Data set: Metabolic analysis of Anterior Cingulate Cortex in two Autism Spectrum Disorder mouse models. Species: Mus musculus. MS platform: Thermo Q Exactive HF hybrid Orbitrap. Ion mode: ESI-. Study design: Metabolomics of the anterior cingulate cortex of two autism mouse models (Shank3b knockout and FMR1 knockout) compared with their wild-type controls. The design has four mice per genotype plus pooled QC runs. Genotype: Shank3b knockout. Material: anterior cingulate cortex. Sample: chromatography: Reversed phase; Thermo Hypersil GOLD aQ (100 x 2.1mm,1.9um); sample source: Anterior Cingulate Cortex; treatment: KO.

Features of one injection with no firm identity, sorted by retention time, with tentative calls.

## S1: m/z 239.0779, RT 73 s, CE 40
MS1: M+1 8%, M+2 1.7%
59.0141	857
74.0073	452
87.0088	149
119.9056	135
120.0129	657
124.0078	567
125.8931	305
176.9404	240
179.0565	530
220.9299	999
Ion formula C8H15O8-; adduct and structure open. Some main peaks are unassigned, so the spectrum may be mixed.

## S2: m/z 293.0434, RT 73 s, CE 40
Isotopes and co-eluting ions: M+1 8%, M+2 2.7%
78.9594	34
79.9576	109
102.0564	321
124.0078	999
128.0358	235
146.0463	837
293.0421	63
No confident match or formula.

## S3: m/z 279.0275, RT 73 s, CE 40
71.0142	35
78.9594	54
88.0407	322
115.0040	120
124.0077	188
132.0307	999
No confident match or formula.
